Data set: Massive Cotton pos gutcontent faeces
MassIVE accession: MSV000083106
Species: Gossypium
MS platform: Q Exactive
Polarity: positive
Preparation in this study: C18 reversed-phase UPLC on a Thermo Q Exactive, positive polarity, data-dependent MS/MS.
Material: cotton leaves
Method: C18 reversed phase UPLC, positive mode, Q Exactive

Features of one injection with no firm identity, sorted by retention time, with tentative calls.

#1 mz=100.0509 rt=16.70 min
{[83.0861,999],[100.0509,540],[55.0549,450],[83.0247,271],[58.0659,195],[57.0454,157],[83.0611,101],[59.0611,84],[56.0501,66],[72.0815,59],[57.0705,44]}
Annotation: Losses from the precursor: NH3 to 83.0247, HNCO to 57.0454. Small ions: 83.0247 C3H3N2O+, 57.0454 C2H5N2+, 56.0501 C3H6N+, 55.0549 C4H7+.

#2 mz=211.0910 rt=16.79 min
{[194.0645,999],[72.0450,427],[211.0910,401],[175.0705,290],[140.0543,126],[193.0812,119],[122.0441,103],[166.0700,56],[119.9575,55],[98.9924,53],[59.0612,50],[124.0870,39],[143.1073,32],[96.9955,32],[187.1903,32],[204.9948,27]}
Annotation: Losses from the precursor: NH3 to 194.0645, H2O to 193.0812, 2 H2O to 175.0705. Small ions: 72.0450 C3H6NO+.

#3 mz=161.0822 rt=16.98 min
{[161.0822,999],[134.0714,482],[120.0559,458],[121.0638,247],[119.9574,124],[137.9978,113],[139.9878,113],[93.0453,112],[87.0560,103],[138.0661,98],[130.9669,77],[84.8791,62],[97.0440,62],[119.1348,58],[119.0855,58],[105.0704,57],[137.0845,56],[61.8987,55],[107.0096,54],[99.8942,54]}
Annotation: The ion is C8H9N4+. A better scan would help confirm this.
Annotated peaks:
93.0453 C5H5N2+ loss of C3H4N2
120.0559 C6H6N3+ loss of C2H3N
121.0638 C6H7N3+•
134.0714 C7H8N3+ loss of HCN
161.0822 C8H9N4+ (precursor)

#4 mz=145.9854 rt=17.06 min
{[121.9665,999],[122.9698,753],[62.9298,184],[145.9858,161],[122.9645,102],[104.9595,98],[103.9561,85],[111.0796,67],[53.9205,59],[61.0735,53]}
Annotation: Likely inorganic or metal-containing ion.

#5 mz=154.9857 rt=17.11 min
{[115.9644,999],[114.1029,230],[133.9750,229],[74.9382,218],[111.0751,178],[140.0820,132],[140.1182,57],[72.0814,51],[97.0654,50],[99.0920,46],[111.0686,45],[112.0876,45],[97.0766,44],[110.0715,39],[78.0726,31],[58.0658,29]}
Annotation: Unassigned.

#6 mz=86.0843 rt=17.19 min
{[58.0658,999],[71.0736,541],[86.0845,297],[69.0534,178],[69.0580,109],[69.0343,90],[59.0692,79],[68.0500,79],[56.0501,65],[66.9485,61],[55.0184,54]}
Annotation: Losses from the precursor: NH3 to 69.0580. Small ions: 58.0658 C3H8N+, 56.0501 C3H6N+.

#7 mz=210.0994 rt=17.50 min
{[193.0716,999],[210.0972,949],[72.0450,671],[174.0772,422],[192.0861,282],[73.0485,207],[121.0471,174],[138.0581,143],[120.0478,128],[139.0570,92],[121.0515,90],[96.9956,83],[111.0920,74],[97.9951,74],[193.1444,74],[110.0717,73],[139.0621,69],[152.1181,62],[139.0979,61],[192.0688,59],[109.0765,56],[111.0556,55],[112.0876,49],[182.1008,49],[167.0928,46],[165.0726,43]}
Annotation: Ion formula probably C7H16NO6+.
Annotated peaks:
72.0450 C3H6NO+ loss of C4H10O5
167.0928 C6H15O5+ loss of HNCO
174.0772 C7H12NO4+ loss of 2 H2O
193.0716 C7H13O6+ loss of NH3
210.0972 C7H16NO6+ (precursor)

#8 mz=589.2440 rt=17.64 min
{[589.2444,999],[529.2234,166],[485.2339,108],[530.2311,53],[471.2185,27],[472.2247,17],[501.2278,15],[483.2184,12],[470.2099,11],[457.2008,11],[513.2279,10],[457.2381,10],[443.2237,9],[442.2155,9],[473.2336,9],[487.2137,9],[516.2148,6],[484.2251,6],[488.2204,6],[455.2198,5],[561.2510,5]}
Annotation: Ion formula probably C35H33N4O5+.
Annotated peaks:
470.2099 C28H28N3O4+ loss of C7H5NO
487.2137 C31H27N4O2+ loss of C4H6O3
529.2234 C33H29N4O3+ loss of C2H4O2
530.2311 C33H30N4O3+•
589.2444 C35H33N4O5+ (precursor)
Chance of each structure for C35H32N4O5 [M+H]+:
C=CC1=C(C)c2cc3[nH]c(c(C=CC(=O)O)c3C)c3c4nc(cc5[nH]c(cc1n2)c(C)c5CC)C(C)=C4C(=O)C3C(=O)OC: 0.27
not listed: 0.73

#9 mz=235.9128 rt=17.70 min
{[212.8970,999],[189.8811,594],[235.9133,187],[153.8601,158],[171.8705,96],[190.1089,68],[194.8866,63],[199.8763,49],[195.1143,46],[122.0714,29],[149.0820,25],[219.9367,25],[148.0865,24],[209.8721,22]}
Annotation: Likely inorganic or metal-containing ion.

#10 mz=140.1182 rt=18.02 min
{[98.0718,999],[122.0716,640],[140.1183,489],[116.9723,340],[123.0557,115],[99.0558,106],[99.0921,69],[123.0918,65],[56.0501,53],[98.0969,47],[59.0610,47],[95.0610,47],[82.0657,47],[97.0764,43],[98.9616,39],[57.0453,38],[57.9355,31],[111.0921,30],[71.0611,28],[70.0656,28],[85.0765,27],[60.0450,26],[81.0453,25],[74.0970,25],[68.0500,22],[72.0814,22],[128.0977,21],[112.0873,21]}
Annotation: The ion is C7H14N3+.

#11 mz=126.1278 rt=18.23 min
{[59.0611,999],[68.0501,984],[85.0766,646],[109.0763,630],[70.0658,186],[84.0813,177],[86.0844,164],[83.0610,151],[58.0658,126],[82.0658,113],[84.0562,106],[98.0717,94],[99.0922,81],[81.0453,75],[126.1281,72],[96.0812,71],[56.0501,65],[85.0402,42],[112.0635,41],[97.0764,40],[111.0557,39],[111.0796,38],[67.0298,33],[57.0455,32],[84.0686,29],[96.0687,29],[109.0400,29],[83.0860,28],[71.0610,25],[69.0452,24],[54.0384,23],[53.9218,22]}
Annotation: C8H16N+; most likely C8H15N as [M+H]+. No structure assigned.

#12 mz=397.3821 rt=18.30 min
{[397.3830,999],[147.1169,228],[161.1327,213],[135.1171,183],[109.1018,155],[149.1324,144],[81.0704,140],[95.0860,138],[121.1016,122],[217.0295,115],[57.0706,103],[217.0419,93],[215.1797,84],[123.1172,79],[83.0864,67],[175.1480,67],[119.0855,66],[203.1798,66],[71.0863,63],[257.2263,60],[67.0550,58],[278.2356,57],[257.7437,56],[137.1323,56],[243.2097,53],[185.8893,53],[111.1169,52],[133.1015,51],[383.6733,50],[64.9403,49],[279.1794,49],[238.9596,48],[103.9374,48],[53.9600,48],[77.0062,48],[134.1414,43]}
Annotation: Ion formula probably C29H49+. Class: Steroids and steroid derivatives.
Annotated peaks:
57.0706 C4H9+
67.0550 C5H7+
71.0863 C5H11+
81.0704 C6H9+
83.0864 C6H11+
95.0860 C7H11+
109.1018 C8H13+
111.1169 C8H15+
119.0855 C9H11+
121.1016 C9H13+
123.1172 C9H15+
133.1015 C10H13+
135.1171 C10H15+
137.1323 C10H17+
147.1169 C11H15+
149.1324 C11H17+
161.1327 C12H17+
175.1480 C13H19+
203.1798 C15H23+ loss of C14H26
215.1797 C16H23+ loss of C13H26
257.2263 C19H29+ loss of C10H20
397.3830 C29H49+ (precursor)
Chance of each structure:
Stigmastane-3,6-diol, CCC(CCC(C)C1CCC2C3CC(O)C4CC(O)CCC4(C)C3CCC12C)C(C)C as [M+H-2H2O]+: 0.16
C=CC(CCC(C)C1CCC2C3CC=C4CCCCC4(C)C3CCC12C)C(C)C as [M+H]+: 0.05
24R,26-dimethylcholest-5-en-3beta-ol, CCC(C)C(C)CCC(C)C1CCC2C3CC=C4CC(O)CCC4(C)C3CCC12C as [M+H-H2O]+: 0.03
not listed: 0.76

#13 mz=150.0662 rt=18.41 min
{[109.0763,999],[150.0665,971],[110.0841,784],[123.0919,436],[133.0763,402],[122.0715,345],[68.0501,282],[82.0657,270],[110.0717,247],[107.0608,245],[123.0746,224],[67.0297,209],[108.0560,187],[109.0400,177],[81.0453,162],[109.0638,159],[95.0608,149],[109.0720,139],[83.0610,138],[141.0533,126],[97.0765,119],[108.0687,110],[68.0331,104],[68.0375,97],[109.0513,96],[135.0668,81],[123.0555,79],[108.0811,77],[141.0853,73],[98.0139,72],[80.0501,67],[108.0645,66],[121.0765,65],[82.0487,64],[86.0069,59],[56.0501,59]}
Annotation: Ion formula probably C7H8N3O+.

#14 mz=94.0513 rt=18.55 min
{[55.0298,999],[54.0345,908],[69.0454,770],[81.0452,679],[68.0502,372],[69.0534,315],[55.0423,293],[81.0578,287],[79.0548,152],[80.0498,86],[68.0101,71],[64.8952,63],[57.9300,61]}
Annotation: Small ions: 81.0452 C4H5N2+, 80.0498 C5H6N+, 55.0298 C2H3N2+, 54.0345 C3H4N+.

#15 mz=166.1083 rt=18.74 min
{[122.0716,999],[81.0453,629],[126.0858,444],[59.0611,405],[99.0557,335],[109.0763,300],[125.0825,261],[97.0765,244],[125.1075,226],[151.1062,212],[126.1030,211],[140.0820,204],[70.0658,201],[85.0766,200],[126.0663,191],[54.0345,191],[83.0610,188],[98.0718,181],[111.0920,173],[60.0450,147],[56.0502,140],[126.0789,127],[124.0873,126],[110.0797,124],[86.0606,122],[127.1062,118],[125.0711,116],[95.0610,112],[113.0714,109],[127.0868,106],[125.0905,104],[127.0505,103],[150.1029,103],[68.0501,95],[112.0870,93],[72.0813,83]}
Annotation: Ion formula probably C7H12N5+. This spectrum alone may not be enough to confirm it.
Annotated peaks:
54.0345 C3H4N+ loss of C4H8N4
56.0502 C3H6N+ loss of C4H6N4
59.0611 C2H7N2+ loss of C5H5N3
68.0501 C4H6N+ loss of C3H6N4
70.0658 C4H8N+ loss of C3H4N4
72.0813 C4H10N+ loss of C3H2N4
81.0453 C4H5N2+ loss of C3H7N3
83.0610 C4H7N2+ loss of C3H5N3
85.0766 C4H9N2+ loss of C3H3N3
95.0610 C5H7N2+ loss of C2H5N3
97.0765 C5H9N2+ loss of C2H3N3
98.0718 C4H8N3+ loss of C3H4N2
109.0763 C6H9N2+ loss of CH3N3
111.0920 C6H11N2+ loss of CHN3
112.0870 C5H10N3+ loss of C2H2N2
122.0716 C6H8N3+ loss of CH4N2
124.0873 C6H10N3+ loss of CH2N2
125.0825 C5H9N4+ loss of C2H3N
126.1030 C6H12N3+ loss of CN2

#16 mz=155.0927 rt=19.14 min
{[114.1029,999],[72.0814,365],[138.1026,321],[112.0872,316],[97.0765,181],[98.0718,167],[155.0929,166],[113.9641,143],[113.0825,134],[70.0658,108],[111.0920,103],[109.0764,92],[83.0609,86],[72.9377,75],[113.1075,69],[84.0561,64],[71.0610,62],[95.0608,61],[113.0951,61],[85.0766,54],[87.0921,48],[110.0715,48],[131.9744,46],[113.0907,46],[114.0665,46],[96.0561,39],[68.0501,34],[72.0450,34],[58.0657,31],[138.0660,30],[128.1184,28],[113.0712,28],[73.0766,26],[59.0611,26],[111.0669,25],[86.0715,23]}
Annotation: Ion formula probably C6H11N4O+.
